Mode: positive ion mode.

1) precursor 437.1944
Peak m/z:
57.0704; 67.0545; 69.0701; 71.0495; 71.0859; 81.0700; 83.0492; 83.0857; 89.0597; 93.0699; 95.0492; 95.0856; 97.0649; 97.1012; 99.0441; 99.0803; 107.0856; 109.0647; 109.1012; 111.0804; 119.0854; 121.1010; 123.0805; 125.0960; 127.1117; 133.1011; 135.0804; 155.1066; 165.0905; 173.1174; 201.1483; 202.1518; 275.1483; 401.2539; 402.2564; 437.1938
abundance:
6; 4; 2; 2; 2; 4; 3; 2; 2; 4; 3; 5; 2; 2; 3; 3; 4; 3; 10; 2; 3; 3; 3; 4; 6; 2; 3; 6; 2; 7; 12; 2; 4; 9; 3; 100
C21H34KO7+; most likely C21H34O7 as [M+K]+. No structure assigned. A better scan would help confirm this. Retention time: 3.7 min.
Assigned peaks: 57.0704 C4H9+ | 67.0545 C5H7+ | 69.0701 C5H9+ | 71.0495 C4H7O+ | 71.0859 C5H11+ | 81.0700 C6H9+ | 83.0492 C5H7O+ | 83.0857 C6H11+ | 89.0597 C4H9O2+ | 93.0699 C7H9+ | 95.0492 C6H7O+ | 95.0856 C7H11+ | 97.0649 C6H9O+ | 97.1012 C7H13+ | 99.0441 C5H7O2+ | 99.0803 C6H11O+ | 107.0856 C8H11+ | 109.0647 C7H9O+ | 109.1012 C8H13+ | 111.0804 C7H11O+ | 119.0854 C9H11+ | 121.1010 C9H13+ | 127.1117 C8H15O+ | 133.1011 C10H13+ | 135.0804 C9H11O+ | 155.1066 C9H15O2+ | 165.0905 C10H13O2+ | 173.1174 C9H17O3+ | 201.1483 C11H21O3+ | 275.1483 C13H23O6+ | 437.1938 C21H34KO7+ precursor

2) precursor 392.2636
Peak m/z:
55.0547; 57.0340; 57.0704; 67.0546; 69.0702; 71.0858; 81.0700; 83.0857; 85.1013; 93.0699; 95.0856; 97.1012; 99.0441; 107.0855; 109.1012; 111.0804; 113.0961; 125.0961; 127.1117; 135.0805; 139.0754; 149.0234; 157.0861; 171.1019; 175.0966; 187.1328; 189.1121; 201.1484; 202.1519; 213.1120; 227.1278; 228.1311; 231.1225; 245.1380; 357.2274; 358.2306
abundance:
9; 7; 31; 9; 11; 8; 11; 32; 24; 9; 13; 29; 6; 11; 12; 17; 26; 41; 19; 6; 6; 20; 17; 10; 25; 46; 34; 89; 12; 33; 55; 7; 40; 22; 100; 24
Ion formula probably C19H38NO7+. Retention time: 3.7 min.
Assigned peaks: 55.0547 C4H7+ | 57.0340 C3H5O+ | 57.0704 C4H9+ | 67.0546 C5H7+ | 69.0702 C5H9+ | 71.0858 C5H11+ | 81.0700 C6H9+ | 83.0857 C6H11+ | 85.1013 C6H13+ | 93.0699 C7H9+ | 95.0856 C7H11+ | 97.1012 C7H13+ | 99.0441 C5H7O2+ | 107.0855 C8H11+ | 109.1012 C8H13+ | 111.0804 C7H11O+ | 113.0961 C7H13O+ | 127.1117 C8H15O+ | 135.0805 C9H11O+ | 139.0754 C8H11O2+ | 149.0234 C8H5O3+ | 157.0861 C8H13O3+ | 171.1019 C9H15O3+ | 175.0966 C8H15O4+ | 187.1328 C10H19O3+ | 189.1121 C9H17O4+ | 201.1484 C11H21O3+ | 213.1120 C11H17O4+ | 231.1225 C11H19O5+ | 245.1380 C12H21O5+ | 357.2274 C19H33O6+ (H2O + NH3 lost)

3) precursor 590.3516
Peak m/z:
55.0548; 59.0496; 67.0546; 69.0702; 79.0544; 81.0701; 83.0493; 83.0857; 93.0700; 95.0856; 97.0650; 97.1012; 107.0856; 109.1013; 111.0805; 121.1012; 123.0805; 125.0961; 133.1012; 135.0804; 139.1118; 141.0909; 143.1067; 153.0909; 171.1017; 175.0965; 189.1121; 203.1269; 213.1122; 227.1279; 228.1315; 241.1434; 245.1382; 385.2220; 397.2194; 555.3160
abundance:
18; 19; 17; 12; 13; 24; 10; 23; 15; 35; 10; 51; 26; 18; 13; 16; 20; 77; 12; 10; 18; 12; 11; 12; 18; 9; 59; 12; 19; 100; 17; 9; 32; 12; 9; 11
Precursor loses H2O + NH3 to 555.3160. Low-mass fragments fit 133.1012 C10H13+, 121.1012 C9H13+, 109.1013 C8H13+, 107.0856 C8H11+, 97.1012 C7H13+, 95.0856 C7H11+, 93.0700 C7H9+, 83.0857 C6H11+, 81.0701 C6H9+, 79.0544 C6H7+, 69.0702 C5H9+, 67.0546 C5H7+, 59.0496 C3H7O+, 55.0548 C4H7+. Formula candidates: C29H52NO11+, score 0.22. Retention time: 3.7 min.

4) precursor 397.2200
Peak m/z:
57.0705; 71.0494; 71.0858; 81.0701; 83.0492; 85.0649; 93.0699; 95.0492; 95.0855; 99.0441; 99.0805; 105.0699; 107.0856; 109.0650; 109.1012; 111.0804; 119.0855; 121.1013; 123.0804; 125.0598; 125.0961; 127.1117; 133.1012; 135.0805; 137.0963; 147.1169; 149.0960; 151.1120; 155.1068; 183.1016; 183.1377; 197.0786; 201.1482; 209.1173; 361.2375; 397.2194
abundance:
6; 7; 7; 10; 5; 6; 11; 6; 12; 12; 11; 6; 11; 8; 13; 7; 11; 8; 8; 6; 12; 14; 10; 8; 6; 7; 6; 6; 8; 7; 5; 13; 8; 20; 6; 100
Ion formula probably C19H34NaO7+. This spectrum alone may not be enough to confirm it. Retention time: 3.7 min.
Assigned peaks: 57.0705 C4H9+ | 71.0494 C4H7O+ | 71.0858 C5H11+ | 81.0701 C6H9+ | 83.0492 C5H7O+ | 85.0649 C5H9O+ | 93.0699 C7H9+ | 95.0492 C6H7O+ | 95.0855 C7H11+ | 99.0441 C5H7O2+ | 99.0805 C6H11O+ | 105.0699 C8H9+ | 107.0856 C8H11+ | 109.0650 C7H9O+ | 109.1012 C8H13+ | 111.0804 C7H11O+ | 119.0855 C9H11+ | 121.1013 C9H13+ | 125.0598 C7H9O2+ | 127.1117 C8H15O+ | 133.1012 C10H13+ | 135.0805 C9H11O+ | 137.0963 C9H13O+ | 147.1169 C11H15+ | 149.0960 C10H13O+ | 151.1120 C10H15O+ | 155.1068 C9H15O2+ | 183.1016 C10H15O3+ | 183.1377 C11H19O2+ | 197.0786 C8H14NaO4+ | 201.1482 C11H21O3+ | 209.1173 C12H17O3+ | 397.2194 C19H34NaO7+ precursor

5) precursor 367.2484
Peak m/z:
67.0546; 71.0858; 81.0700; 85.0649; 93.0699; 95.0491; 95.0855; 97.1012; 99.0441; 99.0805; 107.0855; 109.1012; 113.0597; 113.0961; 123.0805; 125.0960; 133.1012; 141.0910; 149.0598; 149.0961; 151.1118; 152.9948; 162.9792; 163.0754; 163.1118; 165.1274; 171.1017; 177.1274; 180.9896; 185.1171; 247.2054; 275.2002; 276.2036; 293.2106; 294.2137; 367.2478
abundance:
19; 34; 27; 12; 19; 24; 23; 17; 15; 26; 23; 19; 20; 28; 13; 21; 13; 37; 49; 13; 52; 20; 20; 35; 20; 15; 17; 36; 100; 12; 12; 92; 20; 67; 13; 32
C21H35O5+; most likely C21H34O5 as [M+H]+. No structure assigned. Retention time: 3.7 min.
Assigned peaks: 67.0546 C5H7+ | 71.0858 C5H11+ | 81.0700 C6H9+ | 85.0649 C5H9O+ | 93.0699 C7H9+ | 95.0491 C6H7O+ | 95.0855 C7H11+ | 97.1012 C7H13+ | 99.0441 C5H7O2+ | 99.0805 C6H11O+ | 107.0855 C8H11+ | 109.1012 C8H13+ | 113.0597 C6H9O2+ | 113.0961 C7H13O+ | 133.1012 C10H13+ | 141.0910 C8H13O2+ | 149.0598 C9H9O2+ | 149.0961 C10H13O+ | 151.1118 C10H15O+ | 163.0754 C10H11O2+ | 163.1118 C11H15O+ | 165.1274 C11H17O+ | 171.1017 C9H15O3+ | 177.1274 C12H17O+ | 185.1171 C10H17O3+ | 247.2054 C17H27O+ | 275.2002 C18H27O2+ (C3H8O3 lost) | 293.2106 C18H29O3+ (C3H6O2 lost) | 367.2478 C21H35O5+ precursor

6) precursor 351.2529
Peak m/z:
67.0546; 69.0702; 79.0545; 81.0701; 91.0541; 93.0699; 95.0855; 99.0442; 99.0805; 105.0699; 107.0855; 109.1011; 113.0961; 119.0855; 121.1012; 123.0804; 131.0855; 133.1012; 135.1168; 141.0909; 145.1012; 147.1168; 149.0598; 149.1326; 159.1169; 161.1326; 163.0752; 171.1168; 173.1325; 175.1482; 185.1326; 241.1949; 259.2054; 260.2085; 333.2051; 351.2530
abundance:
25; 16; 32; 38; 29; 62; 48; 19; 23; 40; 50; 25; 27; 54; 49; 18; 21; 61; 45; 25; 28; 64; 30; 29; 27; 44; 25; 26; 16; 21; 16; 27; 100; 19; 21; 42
C21H35O4+; most likely C21H34O4 as [M+H]+. No structure assigned. Retention time: 3.7 min.
Assigned peaks: 67.0546 C5H7+ | 69.0702 C5H9+ | 79.0545 C6H7+ | 81.0701 C6H9+ | 91.0541 C7H7+ | 93.0699 C7H9+ | 95.0855 C7H11+ | 99.0442 C5H7O2+ | 99.0805 C6H11O+ | 105.0699 C8H9+ | 107.0855 C8H11+ | 109.1011 C8H13+ | 113.0961 C7H13O+ | 119.0855 C9H11+ | 121.1012 C9H13+ | 131.0855 C10H11+ | 133.1012 C10H13+ | 135.1168 C10H15+ | 141.0909 C8H13O2+ | 145.1012 C11H13+ | 147.1168 C11H15+ | 149.0598 C9H9O2+ | 149.1326 C11H17+ | 159.1169 C12H15+ | 161.1326 C12H17+ | 163.0752 C10H11O2+ | 171.1168 C13H15+ | 173.1325 C13H17+ | 175.1482 C13H19+ | 185.1326 C14H17+ | 241.1949 C18H25+ | 259.2054 C18H27O+ (C3H8O3 lost) | 351.2530 C21H35O4+ precursor

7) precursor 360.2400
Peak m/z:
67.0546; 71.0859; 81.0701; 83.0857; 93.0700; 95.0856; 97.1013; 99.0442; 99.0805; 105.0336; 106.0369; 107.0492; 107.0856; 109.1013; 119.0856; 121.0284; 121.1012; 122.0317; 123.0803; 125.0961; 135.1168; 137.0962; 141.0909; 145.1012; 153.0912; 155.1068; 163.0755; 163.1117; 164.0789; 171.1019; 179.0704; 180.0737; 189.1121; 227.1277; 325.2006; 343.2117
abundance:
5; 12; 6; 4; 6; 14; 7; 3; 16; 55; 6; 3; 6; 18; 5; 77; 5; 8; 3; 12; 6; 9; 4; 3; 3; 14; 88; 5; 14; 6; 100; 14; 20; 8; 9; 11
Ion formula probably C18H34NO6+. Retention time: 3.7 min.
Assigned peaks: 67.0546 C5H7+ | 71.0859 C5H11+ | 81.0701 C6H9+ | 93.0700 C7H9+ | 95.0856 C7H11+ | 97.1013 C7H13+ | 99.0805 C6H11O+ | 105.0336 C7H5O+ | 107.0856 C8H11+ | 109.1013 C8H13+ | 119.0856 C9H11+ | 121.0284 C7H5O2+ | 121.1012 C9H13+ | 135.1168 C10H15+ | 137.0962 C9H13O+ | 155.1068 C9H15O2+ | 163.0755 C10H11O2+ | 163.1117 C11H15O+ | 171.1019 C9H15O3+ | 179.0704 C10H11O3+ | 189.1121 C9H17O4+ | 227.1277 C12H19O4+ | 325.2006 C18H29O5+ (H2O + NH3 lost) | 343.2117 C18H31O6+ (NH3 lost)

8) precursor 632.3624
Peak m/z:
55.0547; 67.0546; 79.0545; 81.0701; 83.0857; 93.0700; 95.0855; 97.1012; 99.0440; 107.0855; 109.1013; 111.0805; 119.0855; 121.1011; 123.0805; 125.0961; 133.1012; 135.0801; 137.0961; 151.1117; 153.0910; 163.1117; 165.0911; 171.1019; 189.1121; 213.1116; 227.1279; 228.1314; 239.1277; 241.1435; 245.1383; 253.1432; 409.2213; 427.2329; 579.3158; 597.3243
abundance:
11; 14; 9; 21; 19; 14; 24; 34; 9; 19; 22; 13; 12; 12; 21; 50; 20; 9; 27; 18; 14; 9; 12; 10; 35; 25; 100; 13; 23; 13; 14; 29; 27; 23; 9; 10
Low-mass fragments fit 133.1012 C10H13+, 121.1011 C9H13+, 119.0855 C9H11+, 109.1013 C8H13+, 107.0855 C8H11+, 97.1012 C7H13+, 95.0855 C7H11+, 93.0700 C7H9+, 83.0857 C6H11+, 81.0701 C6H9+, 79.0545 C6H7+, 67.0546 C5H7+, 55.0547 C4H7+. Formula candidates: C31H54NO12+, score 0.15. Retention time: 3.7 min.

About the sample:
Organism: Homo sapiens
MS platform: Q Exactive
Method: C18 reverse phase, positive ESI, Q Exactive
Extract: ethanol-water (9:1)
Material: arm skin swab
Time: day 2
MassIVE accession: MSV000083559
